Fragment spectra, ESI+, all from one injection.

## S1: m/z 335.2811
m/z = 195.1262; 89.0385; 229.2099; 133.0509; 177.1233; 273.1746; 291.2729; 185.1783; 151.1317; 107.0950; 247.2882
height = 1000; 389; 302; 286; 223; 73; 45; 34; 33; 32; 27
Composition C18H39O5+; not identified further. A better scan would help confirm this. Some main peaks are unassigned, so the spectrum may be mixed. RT 387 s.

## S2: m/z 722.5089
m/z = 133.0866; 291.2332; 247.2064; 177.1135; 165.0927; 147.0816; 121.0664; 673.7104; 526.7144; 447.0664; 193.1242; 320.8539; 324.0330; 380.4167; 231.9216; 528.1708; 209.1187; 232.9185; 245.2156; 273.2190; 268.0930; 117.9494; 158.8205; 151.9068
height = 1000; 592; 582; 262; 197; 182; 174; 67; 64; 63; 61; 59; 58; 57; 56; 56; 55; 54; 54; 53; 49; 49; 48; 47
Tentatively CCCCCCCCCc1ccc(OCCOCCOCCOCCOCCOCCOCCOCCOCCOCCOCCO)cc1 or a related isomer (C37H68O12, [M+NH4]+). Likely class: Phenol ethers. Estimated probability 0.52. RT 420 s.
Possible structures for C37H68O12 [M+NH4]+ (probability): CCCCCCCCCc1ccc(OCCOCCOCCOCCOCCOCCOCCOCCOCCOCCOCCO)cc1 39% | CCCCCCC(C)(C)c1ccc(OCCOCCOCCOCCOCCOCCOCCOCCOCCOCCOCCO)cc1 5% | CCC(C)CCC(CC)c1ccc(OCCOCCOCCOCCOCCOCCOCCOCCOCCOCCOCCO)cc1 5% | CCCCCC(C)(CC)c1ccc(OCCOCCOCCOCCOCCOCCOCCOCCOCCOCCOCCO)cc1 4% | something else 47%
Peak assignments: 121.0664 C8H9O+ | 133.0866 C6H13O3+ | 147.0816 C10H11O+ | 165.0927 C10H13O2+ | 177.1135 C8H17O4+ | 193.1242 C12H17O2+ | 209.1187 C12H17O3+ | 247.2064 C17H27O+ | 291.2332 C19H31O2+

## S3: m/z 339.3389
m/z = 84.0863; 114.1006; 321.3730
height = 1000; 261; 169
Composition C21H43N2O+; not identified further. A better scan would help confirm this. Some main peaks are unassigned, so the spectrum may be mixed. RT 409 s.

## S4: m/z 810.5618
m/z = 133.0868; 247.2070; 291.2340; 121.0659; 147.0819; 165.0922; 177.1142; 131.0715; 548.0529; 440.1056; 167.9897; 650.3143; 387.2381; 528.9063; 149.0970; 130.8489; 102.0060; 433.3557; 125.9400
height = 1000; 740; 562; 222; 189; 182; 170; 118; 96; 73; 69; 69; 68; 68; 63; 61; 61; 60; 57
Tentatively CCCCCCCCCc1ccc(OCCOCCOCCOCCOCCOCCOCCOCCOCCOCCOCCOCCOCCO)cc1 or a related isomer (C41H76O14, [M+NH4]+). Likely class: Phenol ethers. Estimated probability 0.52. RT 384 s.
Possible structures for C41H76O14 [M+NH4]+ (probability): CCCCCCCCCc1ccc(OCCOCCOCCOCCOCCOCCOCCOCCOCCOCCOCCOCCOCCO)cc1 38% | CCC(C)CCC(CC)c1ccc(OCCOCCOCCOCCOCCOCCOCCOCCOCCOCCOCCOCCOCCO)cc1 6% | CCCCCCC(C)(C)c1ccc(OCCOCCOCCOCCOCCOCCOCCOCCOCCOCCOCCOCCOCCO)cc1 5% | CCCCCC(C)(CC)c1ccc(OCCOCCOCCOCCOCCOCCOCCOCCOCCOCCOCCOCCOCCO)cc1 4% | something else 47%
Peak assignments: 121.0659 C8H9O+ | 131.0715 C6H11O3+ | 133.0868 C6H13O3+ | 147.0819 C10H11O+ | 149.0970 C10H13O+ | 165.0922 C10H13O2+ | 247.2070 C17H27O+ | 291.2340 C19H31O2+ | 387.2381 C20H35O7+ | 433.3557 C24H49O6+

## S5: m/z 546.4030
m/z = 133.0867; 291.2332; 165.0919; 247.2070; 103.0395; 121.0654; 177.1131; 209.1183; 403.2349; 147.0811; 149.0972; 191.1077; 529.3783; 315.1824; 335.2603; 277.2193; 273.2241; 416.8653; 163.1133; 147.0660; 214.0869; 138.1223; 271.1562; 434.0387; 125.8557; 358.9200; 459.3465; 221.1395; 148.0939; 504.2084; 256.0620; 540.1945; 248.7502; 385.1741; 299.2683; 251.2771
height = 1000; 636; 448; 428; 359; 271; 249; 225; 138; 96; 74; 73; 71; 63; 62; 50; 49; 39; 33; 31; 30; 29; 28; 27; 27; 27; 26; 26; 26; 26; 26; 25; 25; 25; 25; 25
Tentatively CCCCCCCCCc1ccc(OCCOCCOCCOCCOCCOCCOCCO)cc1 or a related isomer (C29H52O8, [M+NH4]+). Estimated probability 0.51. RT 395 s.
Possible structures for C29H52O8 [M+NH4]+ (probability): CCCCCCCCCc1ccc(OCCOCCOCCOCCOCCOCCOCCO)cc1 21% | CCCCCCC(C)(C)c1ccc(OCCOCCOCCOCCOCCOCCOCCO)cc1 17% | something else 62%
Peak assignments: 103.0395 C4H7O3+ | 121.0654 C8H9O+ | 147.0811 C10H11O+ | 149.0972 C10H13O+ | 165.0919 C10H13O2+ | 191.1077 C12H15O2+ | 209.1183 C12H17O3+ | 247.2070 C17H27O+ | 291.2332 C19H31O2+ | 315.1824 C16H27O6+ | 403.2349 C20H35O8+ | 529.3783 C29H53O8+ loss of NH3

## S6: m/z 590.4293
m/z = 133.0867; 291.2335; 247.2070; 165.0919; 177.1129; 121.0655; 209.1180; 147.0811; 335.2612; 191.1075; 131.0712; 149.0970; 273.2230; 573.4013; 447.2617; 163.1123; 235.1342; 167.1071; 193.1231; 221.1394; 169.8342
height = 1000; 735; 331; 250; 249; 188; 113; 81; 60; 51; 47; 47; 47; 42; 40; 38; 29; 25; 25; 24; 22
Tentatively CCCCCCCCCc1ccc(OCCOCCOCCOCCOCCOCCOCCOCCO)cc1 or a related isomer (C31H56O9, [M+NH4]+). Estimated probability 0.52. RT 401 s.
Possible structures for C31H56O9 [M+NH4]+ (probability): CCCCCCCCCc1ccc(OCCOCCOCCOCCOCCOCCOCCOCCO)cc1 32% | CCCCCCC(C)(C)c1ccc(OCCOCCOCCOCCOCCOCCOCCOCCO)cc1 6% | CCC(C)CCC(CC)c1ccc(OCCOCCOCCOCCOCCOCCOCCOCCO)cc1 4% | CCCCC(CCCC)c1ccc(OCCOCCOCCOCCOCCOCCOCCOCCO)cc1 4% | CCCCCC(C)(CC)c1ccc(OCCOCCOCCOCCOCCOCCOCCOCCO)cc1 3% | something else 51%
Peak assignments: 121.0655 C8H9O+ | 131.0712 C6H11O3+ | 147.0811 C10H11O+ | 149.0970 C10H13O+ | 165.0919 C10H13O2+ | 191.1075 C12H15O2+ | 209.1180 C12H17O3+ | 247.2070 C17H27O+ | 273.2230 C19H29O+ | 291.2335 C19H31O2+ | 447.2617 C22H39O9+ | 573.4013 C31H57O9+ loss of NH3

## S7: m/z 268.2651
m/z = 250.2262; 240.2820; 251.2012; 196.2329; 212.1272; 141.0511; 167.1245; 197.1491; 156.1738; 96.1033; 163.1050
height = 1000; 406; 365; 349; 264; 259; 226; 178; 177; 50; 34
Tentative composition C17H34NO+. A better scan would help confirm this. Some main peaks are unassigned, so the spectrum may be mixed. RT 414 s.

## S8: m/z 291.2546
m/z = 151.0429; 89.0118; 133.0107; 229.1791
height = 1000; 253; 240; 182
Tentative composition C16H35O4+. A better scan would help confirm this. Some main peaks are unassigned, so the spectrum may be mixed. RT 399 s.

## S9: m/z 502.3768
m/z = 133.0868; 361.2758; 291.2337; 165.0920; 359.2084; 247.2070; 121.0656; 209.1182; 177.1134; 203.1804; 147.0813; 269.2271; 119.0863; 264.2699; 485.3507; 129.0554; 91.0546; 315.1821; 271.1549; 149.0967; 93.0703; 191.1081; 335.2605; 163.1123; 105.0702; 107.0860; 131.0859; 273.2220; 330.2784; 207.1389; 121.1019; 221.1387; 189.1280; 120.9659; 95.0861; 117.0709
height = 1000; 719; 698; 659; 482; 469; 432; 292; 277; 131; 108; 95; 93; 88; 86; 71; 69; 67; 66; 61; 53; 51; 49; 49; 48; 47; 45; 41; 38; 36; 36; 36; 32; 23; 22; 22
Tentatively CCCCCCCCCc1ccc(OCCOCCOCCOCCOCCOCCO)cc1 or a related isomer (C27H48O7, [M+NH4]+). Estimated probability 0.51. RT 412 s.
Possible structures for C27H48O7 [M+NH4]+ (probability): CCCCCCCCCc1ccc(OCCOCCOCCOCCOCCOCCO)cc1 21% | CCCCCCC(C)(C)c1ccc(OCCOCCOCCOCCOCCOCCO)cc1 9% | something else 70%
Peak assignments: 91.0546 C7H7+ | 93.0703 C7H9+ | 105.0702 C8H9+ | 107.0860 C8H11+ | 119.0863 C9H11+ | 121.0656 C8H9O+ | 129.0554 C6H9O3+ | 131.0859 C10H11+ | 147.0813 C10H11O+ | 149.0967 C10H13O+ | 163.1123 C11H15O+ | 165.0920 C10H13O2+ | 191.1081 C12H15O2+ | 203.1804 C15H23+ | 209.1182 C12H17O3+ | 247.2070 C17H27O+ | 264.2699 C18H34N+ | 269.2271 C20H29+ | 271.1549 C14H23O5+ | 273.2220 C19H29O+ | 315.1821 C16H27O6+ | 359.2084 C18H31O7+ | 485.3507 C27H49O7+ loss of NH3

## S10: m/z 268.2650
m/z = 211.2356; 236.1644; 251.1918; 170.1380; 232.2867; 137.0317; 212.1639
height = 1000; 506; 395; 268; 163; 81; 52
Tentative composition C17H34NO+. A better scan would help confirm this. Some main peaks are unassigned, so the spectrum may be mixed. RT 394 s.

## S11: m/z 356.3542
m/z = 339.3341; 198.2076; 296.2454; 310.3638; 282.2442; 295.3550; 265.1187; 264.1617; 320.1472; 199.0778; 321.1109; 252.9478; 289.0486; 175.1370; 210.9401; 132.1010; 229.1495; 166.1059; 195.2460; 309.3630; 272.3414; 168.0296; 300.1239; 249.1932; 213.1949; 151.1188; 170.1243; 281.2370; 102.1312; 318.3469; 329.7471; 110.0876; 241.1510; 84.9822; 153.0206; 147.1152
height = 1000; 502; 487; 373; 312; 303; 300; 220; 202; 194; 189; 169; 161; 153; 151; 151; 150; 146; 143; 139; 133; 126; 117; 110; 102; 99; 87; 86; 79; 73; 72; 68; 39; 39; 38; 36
Tentative composition C22H46NO2+. Some main peaks are unassigned, so the spectrum may be mixed. RT 417 s.

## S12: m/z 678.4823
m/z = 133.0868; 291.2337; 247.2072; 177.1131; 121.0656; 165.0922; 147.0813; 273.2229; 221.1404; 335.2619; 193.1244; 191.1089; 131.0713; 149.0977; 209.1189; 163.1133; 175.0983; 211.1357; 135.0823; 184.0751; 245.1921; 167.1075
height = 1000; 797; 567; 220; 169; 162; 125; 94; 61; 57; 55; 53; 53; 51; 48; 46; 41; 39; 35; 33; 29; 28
Tentatively CCCCCCCCCc1ccc(OCCOCCOCCOCCOCCOCCOCCOCCOCCOCCO)cc1 or a related isomer (C35H64O11, [M+NH4]+). Likely class: Phenol ethers. Estimated probability 0.53. RT 394 s.
Possible structures for C35H64O11 [M+NH4]+ (probability): CCCCCCCCCc1ccc(OCCOCCOCCOCCOCCOCCOCCOCCOCCOCCO)cc1 34% | CC(C)CC(C)CC(C)c1ccc(OCCOCCOCCOCCOCCOCCOCCOCCOCCOCCO)cc1 6% | CCC(C)CCC(CC)c1ccc(OCCOCCOCCOCCOCCOCCOCCOCCOCCOCCO)cc1 6% | CCCCCCC(C)(C)c1ccc(OCCOCCOCCOCCOCCOCCOCCOCCOCCOCCO)cc1 4% | CC(C)CCCCCCc1ccc(OCCOCCOCCOCCOCCOCCOCCOCCOCCOCCO)cc1 3% | something else 47%
Peak assignments: 121.0656 C8H9O+ | 131.0713 C6H11O3+ | 133.0868 C6H13O3+ | 147.0813 C10H11O+ | 149.0977 C10H13O+ | 163.1133 C11H15O+ | 165.0922 C10H13O2+ | 175.0983 C8H15O4+ | 177.1131 C8H17O4+ | 209.1189 C12H17O3+ | 221.1404 C10H21O5+ | 247.2072 C17H27O+ | 273.2229 C19H29O+ | 291.2337 C19H31O2+

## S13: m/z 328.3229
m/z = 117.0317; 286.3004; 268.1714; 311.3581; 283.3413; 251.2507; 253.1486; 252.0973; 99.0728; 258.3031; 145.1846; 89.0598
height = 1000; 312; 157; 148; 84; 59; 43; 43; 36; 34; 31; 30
Tentative composition C20H42NO2+. Some main peaks are unassigned, so the spectrum may be mixed. RT 420 s.

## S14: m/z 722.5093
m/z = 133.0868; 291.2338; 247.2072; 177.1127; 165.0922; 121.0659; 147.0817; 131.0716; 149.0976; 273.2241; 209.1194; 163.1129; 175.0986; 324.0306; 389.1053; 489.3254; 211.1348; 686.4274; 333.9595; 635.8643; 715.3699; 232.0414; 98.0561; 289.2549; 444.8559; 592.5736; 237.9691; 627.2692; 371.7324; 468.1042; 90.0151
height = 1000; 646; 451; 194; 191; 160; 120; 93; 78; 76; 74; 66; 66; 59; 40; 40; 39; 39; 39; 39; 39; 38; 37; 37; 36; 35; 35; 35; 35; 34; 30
Tentatively CCCCCCCCCc1ccc(OCCOCCOCCOCCOCCOCCOCCOCCOCCOCCOCCO)cc1 or a related isomer (C37H68O12, [M+NH4]+). Likely class: Phenol ethers. Estimated probability 0.52. RT 386 s.
Possible structures for C37H68O12 [M+NH4]+ (probability): CCCCCCCCCc1ccc(OCCOCCOCCOCCOCCOCCOCCOCCOCCOCCOCCO)cc1 39% | CCCCCCC(C)(C)c1ccc(OCCOCCOCCOCCOCCOCCOCCOCCOCCOCCOCCO)cc1 5% | CCC(C)CCC(CC)c1ccc(OCCOCCOCCOCCOCCOCCOCCOCCOCCOCCOCCO)cc1 5% | CCCCCC(C)(CC)c1ccc(OCCOCCOCCOCCOCCOCCOCCOCCOCCOCCOCCO)cc1 4% | something else 47%
Peak assignments: 121.0659 C8H9O+ | 131.0716 C6H11O3+ | 133.0868 C6H13O3+ | 147.0817 C10H11O+ | 149.0976 C10H13O+ | 163.1129 C11H15O+ | 165.0922 C10H13O2+ | 177.1127 C8H17O4+ | 247.2072 C17H27O+ | 291.2338 C19H31O2+

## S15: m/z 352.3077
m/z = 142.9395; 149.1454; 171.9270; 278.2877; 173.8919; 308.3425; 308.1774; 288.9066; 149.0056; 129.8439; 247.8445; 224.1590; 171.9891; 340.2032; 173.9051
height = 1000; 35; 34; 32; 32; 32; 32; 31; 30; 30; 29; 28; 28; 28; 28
Tentative composition C18H42NO5+. Another ion of the same compound would help confirm this. Some main peaks are unassigned, so the spectrum may be mixed. RT 389 s.

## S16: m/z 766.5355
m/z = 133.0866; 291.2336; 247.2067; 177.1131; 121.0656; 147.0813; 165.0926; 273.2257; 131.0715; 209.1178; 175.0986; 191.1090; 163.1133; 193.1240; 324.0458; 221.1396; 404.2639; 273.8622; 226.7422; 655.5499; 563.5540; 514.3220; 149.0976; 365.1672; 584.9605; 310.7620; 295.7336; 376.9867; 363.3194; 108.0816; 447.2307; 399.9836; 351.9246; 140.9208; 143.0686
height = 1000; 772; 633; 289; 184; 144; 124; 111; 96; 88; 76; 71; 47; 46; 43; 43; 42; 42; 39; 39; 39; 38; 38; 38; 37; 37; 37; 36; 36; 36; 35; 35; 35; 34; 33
Tentatively CCCCCCCCCc1ccc(OCCOCCOCCOCCOCCOCCOCCOCCOCCOCCOCCOCCO)cc1 or a related isomer (C39H72O13, [M+NH4]+). Likely class: Phenol ethers. Estimated probability 0.52. RT 386 s.
Possible structures for C39H72O13 [M+NH4]+ (probability): CCCCCCCCCc1ccc(OCCOCCOCCOCCOCCOCCOCCOCCOCCOCCOCCOCCO)cc1 36% | CCC(C)CCC(CC)c1ccc(OCCOCCOCCOCCOCCOCCOCCOCCOCCOCCOCCOCCO)cc1 4% | CCCCCCC(C)(C)c1ccc(OCCOCCOCCOCCOCCOCCOCCOCCOCCOCCOCCOCCO)cc1 3% | something else 57%
Peak assignments: 121.0656 C8H9O+ | 131.0715 C6H11O3+ | 133.0866 C6H13O3+ | 147.0813 C10H11O+ | 163.1133 C11H15O+ | 165.0926 C10H13O2+ | 177.1131 C8H17O4+ | 193.1240 C12H17O2+ | 209.1178 C12H17O3+ | 221.1396 C10H21O5+ | 247.2067 C17H27O+ | 291.2336 C19H31O2+

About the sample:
Species: Homo sapiens
MS platform: LTQ Orbitrap Velos
Sample metadata: material: cells; strain: HEK293T; time: 48 h
Dataset: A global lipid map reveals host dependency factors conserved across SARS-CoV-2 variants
